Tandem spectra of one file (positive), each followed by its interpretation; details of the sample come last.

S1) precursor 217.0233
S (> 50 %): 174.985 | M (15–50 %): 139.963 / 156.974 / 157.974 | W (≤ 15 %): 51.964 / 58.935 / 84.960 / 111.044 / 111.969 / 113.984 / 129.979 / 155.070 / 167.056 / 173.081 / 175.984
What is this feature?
Reads as inorganic or metal-containing ion. Elutes at 321 s.

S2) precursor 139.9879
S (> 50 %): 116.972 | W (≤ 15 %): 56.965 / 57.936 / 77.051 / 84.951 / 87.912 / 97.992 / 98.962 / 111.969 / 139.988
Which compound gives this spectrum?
Reads as inorganic or metal-containing ion. Elutes at 333 s.

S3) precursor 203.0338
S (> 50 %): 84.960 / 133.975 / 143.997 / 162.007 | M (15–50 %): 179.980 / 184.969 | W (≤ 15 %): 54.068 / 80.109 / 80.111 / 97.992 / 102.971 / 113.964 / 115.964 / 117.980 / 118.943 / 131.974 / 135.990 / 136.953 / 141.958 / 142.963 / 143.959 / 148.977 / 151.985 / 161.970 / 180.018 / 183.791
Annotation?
Reads as inorganic or metal-containing ion. Elutes at 319 s.

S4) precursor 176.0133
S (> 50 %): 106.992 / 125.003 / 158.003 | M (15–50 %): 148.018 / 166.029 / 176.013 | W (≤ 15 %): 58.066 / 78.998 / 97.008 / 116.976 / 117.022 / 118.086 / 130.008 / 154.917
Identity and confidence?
Losses from the precursor: H2O to 158.003, CO to 148.018. Elutes at 332 s.

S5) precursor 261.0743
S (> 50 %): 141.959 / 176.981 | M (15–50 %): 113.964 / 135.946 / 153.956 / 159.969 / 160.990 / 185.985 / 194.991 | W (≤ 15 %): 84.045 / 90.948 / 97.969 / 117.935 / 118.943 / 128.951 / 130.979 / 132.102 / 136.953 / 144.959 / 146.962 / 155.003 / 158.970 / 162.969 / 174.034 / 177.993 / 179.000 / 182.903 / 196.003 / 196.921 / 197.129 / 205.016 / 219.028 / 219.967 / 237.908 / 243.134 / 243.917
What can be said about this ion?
Probably not a sample metabolite as such: iron adduct ion, FeC6H20N3O3Na+. Elutes at 329 s.

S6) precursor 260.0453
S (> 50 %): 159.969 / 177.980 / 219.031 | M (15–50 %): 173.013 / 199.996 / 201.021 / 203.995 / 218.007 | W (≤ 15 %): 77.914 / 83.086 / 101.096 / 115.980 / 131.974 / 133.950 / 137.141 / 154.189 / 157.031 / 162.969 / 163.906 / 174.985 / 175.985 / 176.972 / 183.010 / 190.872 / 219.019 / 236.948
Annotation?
Probably not a sample metabolite as such: iron adduct ion, FeC8H16N2O4+. Elutes at 324 s.

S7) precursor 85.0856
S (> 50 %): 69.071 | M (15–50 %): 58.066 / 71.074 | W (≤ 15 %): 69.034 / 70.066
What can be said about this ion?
No annotation. Elutes at 332 s.

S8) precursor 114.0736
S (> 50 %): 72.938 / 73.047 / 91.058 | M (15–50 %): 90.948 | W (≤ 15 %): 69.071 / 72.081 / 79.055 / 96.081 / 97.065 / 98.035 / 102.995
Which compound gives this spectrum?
Unassigned. Elutes at 319 s.

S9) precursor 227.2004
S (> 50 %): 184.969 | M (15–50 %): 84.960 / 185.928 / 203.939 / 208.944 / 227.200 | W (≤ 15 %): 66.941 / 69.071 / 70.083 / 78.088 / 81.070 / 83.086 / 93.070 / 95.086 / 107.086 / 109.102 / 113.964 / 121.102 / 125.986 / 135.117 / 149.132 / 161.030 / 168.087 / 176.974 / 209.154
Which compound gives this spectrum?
Best ion formula, uncertain: C14H27O2+. The call may need more than this one scan. Much of the strong signal is not assigned to this ion. Elutes at 319 s.

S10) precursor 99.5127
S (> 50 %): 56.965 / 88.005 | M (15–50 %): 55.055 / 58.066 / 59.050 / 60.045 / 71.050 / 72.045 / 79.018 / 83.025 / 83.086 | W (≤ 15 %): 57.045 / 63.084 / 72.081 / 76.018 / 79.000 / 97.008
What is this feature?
Not annotated. Elutes at 324 s.

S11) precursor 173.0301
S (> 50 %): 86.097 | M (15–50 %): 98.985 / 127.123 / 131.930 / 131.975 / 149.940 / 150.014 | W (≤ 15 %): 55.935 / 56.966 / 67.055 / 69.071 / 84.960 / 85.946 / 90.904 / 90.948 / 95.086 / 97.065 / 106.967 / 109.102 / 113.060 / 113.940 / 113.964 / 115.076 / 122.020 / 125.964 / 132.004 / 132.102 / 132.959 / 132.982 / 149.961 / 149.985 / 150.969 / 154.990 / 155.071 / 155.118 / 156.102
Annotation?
Reads as inorganic or metal-containing ion. A better scan would help confirm this. Elutes at 318 s.

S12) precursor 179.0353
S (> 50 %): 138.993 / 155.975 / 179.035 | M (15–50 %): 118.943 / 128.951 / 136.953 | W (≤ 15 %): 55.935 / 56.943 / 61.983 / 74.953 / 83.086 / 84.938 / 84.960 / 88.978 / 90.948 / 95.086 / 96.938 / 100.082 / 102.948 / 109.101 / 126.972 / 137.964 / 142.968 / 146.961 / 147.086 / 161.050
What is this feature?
Reads as inorganic or metal-containing ion. Elutes at 327 s.

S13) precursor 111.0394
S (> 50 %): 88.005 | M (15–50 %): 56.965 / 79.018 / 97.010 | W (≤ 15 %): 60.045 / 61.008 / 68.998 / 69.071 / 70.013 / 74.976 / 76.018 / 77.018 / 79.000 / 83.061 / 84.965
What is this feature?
By mass alone: 60.045 C2H6NO+. Elutes at 323 s.

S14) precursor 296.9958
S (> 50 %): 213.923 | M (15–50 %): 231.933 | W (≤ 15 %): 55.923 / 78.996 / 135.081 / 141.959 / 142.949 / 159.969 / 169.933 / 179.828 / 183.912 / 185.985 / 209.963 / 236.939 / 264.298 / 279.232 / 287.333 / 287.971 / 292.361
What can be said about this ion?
Reads as inorganic or metal-containing ion. Elutes at 325 s.

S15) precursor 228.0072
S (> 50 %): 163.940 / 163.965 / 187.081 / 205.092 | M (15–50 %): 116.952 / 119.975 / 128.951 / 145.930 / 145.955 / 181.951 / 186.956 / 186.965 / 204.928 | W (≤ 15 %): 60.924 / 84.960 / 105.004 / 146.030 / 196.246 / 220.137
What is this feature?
Reads as inorganic or metal-containing ion. Elutes at 331 s.

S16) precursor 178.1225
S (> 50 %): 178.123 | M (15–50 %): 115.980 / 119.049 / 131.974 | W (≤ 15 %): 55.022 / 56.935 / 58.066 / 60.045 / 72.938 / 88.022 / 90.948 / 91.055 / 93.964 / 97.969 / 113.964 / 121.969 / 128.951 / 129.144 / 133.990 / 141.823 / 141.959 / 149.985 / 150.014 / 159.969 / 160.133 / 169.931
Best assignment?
Composition C11H16NO+; not identified further. Elutes at 331 s.

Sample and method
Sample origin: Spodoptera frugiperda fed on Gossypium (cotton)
MS platform: Q Exactive
Preparation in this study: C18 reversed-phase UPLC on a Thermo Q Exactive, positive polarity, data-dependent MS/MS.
Material: larval midgut content
Method: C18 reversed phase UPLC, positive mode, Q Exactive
Study: Massive Cotton pos gutcontent faeces
